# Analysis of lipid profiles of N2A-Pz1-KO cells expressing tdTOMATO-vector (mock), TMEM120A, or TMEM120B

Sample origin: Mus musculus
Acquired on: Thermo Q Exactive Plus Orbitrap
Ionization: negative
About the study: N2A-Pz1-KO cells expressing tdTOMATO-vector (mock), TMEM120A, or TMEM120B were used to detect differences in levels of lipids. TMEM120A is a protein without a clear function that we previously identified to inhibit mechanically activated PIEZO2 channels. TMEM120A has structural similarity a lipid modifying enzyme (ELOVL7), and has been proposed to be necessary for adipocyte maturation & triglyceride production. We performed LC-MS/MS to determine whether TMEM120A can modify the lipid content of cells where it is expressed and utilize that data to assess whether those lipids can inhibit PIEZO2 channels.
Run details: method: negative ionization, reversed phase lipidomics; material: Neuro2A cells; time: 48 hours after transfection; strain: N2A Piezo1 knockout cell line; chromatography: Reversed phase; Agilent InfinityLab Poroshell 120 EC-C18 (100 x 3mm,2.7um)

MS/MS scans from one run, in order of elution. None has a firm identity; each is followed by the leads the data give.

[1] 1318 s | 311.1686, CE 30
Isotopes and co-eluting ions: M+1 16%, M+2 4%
pico 61.988 intens. 13
pico 97.029 intens. 24 = C5H5O2-
pico 162.058 intens. 7
pico 183.012 intens. 37 = C8H7O3S-
pico 210.218 intens. 9
pico 213.166 intens. 8 = C16H21-
pico 249.988 intens. 6
pico 305.989 intens. 7
pico 311.169 intens. 999 = C17H27O3S- precursor
Interpretation: Tentative composition C17H27O3S-.

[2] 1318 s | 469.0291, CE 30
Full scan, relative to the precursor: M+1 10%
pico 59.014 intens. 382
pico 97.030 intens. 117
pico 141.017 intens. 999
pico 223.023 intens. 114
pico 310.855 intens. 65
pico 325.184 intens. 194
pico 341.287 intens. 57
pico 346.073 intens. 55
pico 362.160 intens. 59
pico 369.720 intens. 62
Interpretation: Probably not a sample metabolite as such: salt cluster ion, C12H18O12Na5-. A better scan would help confirm this.

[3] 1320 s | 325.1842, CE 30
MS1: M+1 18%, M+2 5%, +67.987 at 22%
pico 55.025 intens. 8
pico 88.933 intens. 9
pico 97.030 intens. 32 = C5H5O2-
pico 108.880 intens. 8
pico 121.030 intens. 25 = C7H5O2-
pico 161.012 intens. 18
pico 180.987 intens. 11
pico 183.012 intens. 26 = C8H7O3S-
pico 306.893 intens. 10
pico 325.184 intens. 999 = C18H29O3S- precursor
Interpretation: Ion C18H29O3S-, likely [M-H]- of C18H30O3S; structure open. A better scan would help confirm this.
Structure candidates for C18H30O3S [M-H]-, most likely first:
- 0.30 Dodecylbenzenesulfonic acid, CCCCCCCCCCCCc1ccc(S(=O)(=O)O)cc1
- 0.08 4-dodecan-3-ylbenzenesulfonic acid, CCCCCCCCCC(CC)c1ccc(S(=O)(=O)O)cc1
- 0.05 3-dodecylbenzenesulfonic acid, CCCCCCCCCCCCc1cccc(S(=O)(=O)O)c1
- 0.04 2-dodecylbenzenesulfonic acid, CCCCCCCCCCCCc1ccccc1S(=O)(=O)O
- 0.03 4-dodecan-4-ylbenzenesulfonic acid, CCCCCCCCC(CCC)c1ccc(S(=O)(=O)O)cc1
- 0.50 none of these

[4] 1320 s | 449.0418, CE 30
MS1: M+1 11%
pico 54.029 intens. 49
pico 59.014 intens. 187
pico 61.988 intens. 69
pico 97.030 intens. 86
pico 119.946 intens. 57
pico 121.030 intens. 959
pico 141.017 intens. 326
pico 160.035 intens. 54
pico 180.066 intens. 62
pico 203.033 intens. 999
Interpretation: Small ions: 97.030 C5H5O2-, 59.014 C2H3O2-. Formula candidates: C23H14FN2O3S2- (95% of fragment height). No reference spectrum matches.

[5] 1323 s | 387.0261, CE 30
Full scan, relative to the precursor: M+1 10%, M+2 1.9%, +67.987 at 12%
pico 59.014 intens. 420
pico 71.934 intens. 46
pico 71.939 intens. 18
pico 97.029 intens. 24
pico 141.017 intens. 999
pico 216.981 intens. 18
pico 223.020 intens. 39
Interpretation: Probably not a sample metabolite as such: salt cluster ion, C10H15O10Na4-.

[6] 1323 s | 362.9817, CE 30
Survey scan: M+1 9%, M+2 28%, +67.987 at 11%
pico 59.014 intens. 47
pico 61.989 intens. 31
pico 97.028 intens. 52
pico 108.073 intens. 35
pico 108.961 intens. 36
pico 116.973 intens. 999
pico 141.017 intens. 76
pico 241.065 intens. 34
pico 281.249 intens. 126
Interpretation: Probably not a sample metabolite as such: salt cluster ion, C8H12O8ClNa4-.

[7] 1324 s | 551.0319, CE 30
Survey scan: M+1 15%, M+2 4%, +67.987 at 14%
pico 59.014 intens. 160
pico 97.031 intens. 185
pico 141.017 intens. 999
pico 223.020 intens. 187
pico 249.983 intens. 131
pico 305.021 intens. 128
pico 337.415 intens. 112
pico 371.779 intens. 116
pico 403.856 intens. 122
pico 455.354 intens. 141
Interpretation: Probably not a sample metabolite as such: salt cluster ion, C14H21O14Na6-.

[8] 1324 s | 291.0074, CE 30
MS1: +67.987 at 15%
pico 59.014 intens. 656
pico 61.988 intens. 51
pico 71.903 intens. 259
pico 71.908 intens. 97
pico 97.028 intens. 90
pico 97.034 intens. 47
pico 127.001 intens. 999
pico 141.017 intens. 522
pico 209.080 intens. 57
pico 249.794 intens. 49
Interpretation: Formula candidates: C10H6F3N2O3S- (72% of fragment height). If right, neutral C10H7F3N2O3S, [M-H]-. If C10H6F3N2O3S-: peaks explained: 97.028 C5H5O2-, 59.014 C2H3O2-. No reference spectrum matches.

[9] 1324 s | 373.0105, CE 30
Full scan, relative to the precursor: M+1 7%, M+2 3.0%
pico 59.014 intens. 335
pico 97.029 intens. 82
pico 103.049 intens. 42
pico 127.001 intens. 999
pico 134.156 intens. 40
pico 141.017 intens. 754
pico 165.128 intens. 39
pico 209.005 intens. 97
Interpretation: Small ions: 59.014 C2H3O2-. Formula candidates: C11H9N4O9S- (84% of fragment height). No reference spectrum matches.

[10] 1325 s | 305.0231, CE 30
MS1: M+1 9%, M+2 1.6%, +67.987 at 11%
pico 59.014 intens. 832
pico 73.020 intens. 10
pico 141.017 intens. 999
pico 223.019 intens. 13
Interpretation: Probably not a sample metabolite as such: salt cluster ion, C8H12O8Na3-.

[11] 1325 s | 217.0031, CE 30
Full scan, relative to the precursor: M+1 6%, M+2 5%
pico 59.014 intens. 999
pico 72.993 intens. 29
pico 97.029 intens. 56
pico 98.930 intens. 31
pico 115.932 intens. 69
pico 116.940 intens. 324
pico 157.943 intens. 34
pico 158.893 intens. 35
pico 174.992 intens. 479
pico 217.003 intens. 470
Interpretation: Losses from the precursor: C2H2O to 174.992. Small ions: 59.014 C2H3O2-. No confident formula. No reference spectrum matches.

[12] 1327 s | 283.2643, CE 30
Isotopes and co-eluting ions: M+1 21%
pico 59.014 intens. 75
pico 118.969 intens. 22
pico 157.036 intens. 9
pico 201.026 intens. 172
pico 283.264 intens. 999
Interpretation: Tentative composition C18H35O2-.

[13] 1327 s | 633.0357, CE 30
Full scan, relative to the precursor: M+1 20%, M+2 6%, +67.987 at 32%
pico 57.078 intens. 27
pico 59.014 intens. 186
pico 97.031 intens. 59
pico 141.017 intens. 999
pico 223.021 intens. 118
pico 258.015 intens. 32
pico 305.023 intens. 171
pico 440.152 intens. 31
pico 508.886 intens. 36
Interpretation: Probably not a sample metabolite as such: salt cluster ion, C16H24O16Na7-.

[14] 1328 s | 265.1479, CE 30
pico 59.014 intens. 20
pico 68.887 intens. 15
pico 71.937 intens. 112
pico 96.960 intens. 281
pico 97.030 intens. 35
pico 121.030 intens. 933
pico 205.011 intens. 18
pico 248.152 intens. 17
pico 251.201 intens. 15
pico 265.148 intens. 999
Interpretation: Ion formula C12H25O4S-; adduct and structure open. The spectrum may be mixed.

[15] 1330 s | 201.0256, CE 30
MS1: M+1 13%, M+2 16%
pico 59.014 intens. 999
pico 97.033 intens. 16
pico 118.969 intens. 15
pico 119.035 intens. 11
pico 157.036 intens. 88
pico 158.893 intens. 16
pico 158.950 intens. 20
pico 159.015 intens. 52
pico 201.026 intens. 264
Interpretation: Formula candidates: C5H5N4O5- (71% of fragment height). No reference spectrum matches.

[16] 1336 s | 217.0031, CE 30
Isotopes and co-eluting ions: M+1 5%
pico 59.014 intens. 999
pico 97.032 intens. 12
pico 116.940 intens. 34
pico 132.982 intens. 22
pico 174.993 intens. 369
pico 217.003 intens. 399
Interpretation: Losses from the precursor: C2H2O to 174.993. Small ions: 59.014 C2H3O2-. Formula candidates: C4H11O6P2- (86% of fragment height); C6H6N2O5P- (86% of fragment height). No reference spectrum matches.

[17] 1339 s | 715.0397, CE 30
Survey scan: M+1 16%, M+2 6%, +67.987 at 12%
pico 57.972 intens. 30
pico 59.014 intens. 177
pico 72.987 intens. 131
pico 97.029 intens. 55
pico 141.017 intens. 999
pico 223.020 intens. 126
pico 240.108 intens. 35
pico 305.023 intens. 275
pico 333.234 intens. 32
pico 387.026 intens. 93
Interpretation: Probably not a sample metabolite as such: salt cluster ion, C18H27O18Na8-.

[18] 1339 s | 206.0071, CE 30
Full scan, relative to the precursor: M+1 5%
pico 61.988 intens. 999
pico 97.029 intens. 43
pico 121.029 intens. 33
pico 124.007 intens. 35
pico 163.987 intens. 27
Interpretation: Formula candidates: C7H3F3NO3- (57% of fragment height). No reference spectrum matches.

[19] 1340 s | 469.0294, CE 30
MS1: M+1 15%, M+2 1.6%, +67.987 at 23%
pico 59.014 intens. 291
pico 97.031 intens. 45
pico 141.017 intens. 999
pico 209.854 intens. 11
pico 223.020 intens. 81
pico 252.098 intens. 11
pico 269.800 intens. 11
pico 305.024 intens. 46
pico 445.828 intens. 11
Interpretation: Probably not a sample metabolite as such: salt cluster ion, C12H18O12Na5-.

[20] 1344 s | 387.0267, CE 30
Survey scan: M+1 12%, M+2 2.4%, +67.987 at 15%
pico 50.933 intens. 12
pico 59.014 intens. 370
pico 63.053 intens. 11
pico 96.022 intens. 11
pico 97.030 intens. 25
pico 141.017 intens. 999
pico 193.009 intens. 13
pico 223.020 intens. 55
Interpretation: Probably not a sample metabolite as such: salt cluster ion, C10H15O10Na4-.

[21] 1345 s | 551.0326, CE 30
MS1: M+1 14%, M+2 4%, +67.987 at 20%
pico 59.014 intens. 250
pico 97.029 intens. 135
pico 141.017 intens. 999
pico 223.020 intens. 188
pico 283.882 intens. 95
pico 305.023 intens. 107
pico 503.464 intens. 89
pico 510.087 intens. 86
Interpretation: Probably not a sample metabolite as such: salt cluster ion, C14H21O14Na6-.

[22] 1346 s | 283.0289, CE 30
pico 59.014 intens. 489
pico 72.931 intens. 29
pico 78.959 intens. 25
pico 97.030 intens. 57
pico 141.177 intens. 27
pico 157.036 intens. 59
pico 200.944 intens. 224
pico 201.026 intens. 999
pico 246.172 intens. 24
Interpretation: Small ions: 97.030 C5H5O2-, 59.014 C2H3O2-. No confident formula. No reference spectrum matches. The spectrum may be mixed.

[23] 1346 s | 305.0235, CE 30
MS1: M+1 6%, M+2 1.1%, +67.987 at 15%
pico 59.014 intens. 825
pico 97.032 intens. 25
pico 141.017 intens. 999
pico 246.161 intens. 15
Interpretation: Probably not a sample metabolite as such: salt cluster ion, C8H12O8Na3-.

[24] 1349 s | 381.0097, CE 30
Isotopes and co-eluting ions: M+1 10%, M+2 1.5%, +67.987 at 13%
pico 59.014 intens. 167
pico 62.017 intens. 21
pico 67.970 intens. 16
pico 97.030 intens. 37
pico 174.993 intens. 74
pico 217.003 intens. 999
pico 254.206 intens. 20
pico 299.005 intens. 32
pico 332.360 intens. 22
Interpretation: Formula candidates: C9H10N4O11P- (84% of fragment height). If right, neutral C9H11N4O11P, [M-H]-. If C9H10N4O11P-: peaks explained: 217.003 C6H6N2O5P-, 174.993 C4H4N2O4P-, 59.014 C2H3O2-. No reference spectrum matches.

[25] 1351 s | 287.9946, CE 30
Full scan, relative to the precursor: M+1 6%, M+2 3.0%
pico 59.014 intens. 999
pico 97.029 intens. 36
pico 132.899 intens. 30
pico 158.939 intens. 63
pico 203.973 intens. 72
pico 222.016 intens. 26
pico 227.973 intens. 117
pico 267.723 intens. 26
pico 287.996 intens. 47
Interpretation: Losses from the precursor: C2H4O2 to 227.973. Small ions: 59.014 C2H3O2-. Formula candidates: C8H6N3O7S- (77% of fragment height); C6H11NO8PS- (81% of fragment height). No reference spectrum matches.

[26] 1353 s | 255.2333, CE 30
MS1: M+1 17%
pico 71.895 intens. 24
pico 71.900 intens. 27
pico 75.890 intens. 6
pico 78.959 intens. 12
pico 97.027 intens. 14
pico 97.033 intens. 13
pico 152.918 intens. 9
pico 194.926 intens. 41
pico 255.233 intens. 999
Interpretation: Tentative composition C16H31O2-.

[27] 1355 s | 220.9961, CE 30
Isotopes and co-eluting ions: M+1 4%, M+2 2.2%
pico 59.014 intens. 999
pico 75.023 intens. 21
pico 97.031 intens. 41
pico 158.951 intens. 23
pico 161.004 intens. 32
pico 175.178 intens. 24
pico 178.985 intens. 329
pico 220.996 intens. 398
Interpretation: Losses from the precursor: C2H2O to 178.985. Small ions: 59.014 C2H3O2-. Formula candidates: C7H9O4S2- (71% of fragment height); C5H6N2O6P- (65% of fragment height). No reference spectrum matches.

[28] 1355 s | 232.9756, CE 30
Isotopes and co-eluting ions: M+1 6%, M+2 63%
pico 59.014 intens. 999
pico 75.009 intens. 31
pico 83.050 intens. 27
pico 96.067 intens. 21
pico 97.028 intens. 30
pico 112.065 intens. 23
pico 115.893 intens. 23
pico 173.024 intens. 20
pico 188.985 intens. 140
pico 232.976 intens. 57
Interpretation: Losses from the precursor: CO2 to 188.985. Small ions: 59.014 C2H3O2-. Formula candidates: C7H5O7S- (61% of fragment height). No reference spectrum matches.

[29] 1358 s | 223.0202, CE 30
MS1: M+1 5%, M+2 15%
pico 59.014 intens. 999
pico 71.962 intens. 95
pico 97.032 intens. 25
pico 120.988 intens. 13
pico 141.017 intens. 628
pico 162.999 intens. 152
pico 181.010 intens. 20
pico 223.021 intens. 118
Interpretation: Probably not a sample metabolite as such: salt cluster ion, C6H9O6Na2-.

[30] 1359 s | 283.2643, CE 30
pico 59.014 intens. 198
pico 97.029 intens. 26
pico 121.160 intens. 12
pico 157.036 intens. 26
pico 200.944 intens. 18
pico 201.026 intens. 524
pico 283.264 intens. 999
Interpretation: Tentative composition C18H35O2-. The spectrum may be mixed.

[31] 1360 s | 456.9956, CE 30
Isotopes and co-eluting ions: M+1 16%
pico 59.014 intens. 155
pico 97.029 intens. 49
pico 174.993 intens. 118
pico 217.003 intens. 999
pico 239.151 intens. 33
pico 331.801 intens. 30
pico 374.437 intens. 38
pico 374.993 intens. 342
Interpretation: Reads as metal adduct ion.

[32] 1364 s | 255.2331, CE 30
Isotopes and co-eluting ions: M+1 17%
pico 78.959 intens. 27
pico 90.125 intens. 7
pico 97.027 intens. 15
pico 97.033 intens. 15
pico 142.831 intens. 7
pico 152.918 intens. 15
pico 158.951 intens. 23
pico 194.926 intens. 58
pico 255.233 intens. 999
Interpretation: Tentative composition C16H31O2-.

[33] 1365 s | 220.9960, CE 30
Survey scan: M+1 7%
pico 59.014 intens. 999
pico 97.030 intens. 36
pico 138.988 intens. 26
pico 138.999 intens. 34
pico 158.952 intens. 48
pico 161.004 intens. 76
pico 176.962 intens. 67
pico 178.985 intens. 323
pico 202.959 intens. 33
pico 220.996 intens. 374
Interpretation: Losses from the precursor: C2H2O to 178.985. Small ions: 59.014 C2H3O2-. Formula candidates: C7H9O4S2- (58% of fragment height). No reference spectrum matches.

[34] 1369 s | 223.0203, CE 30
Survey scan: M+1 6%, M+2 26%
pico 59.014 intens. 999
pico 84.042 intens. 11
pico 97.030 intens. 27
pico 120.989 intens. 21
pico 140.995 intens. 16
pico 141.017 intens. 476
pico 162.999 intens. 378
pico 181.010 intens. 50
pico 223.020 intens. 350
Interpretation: Probably not a sample metabolite as such: salt cluster ion, C6H9O6Na2-.
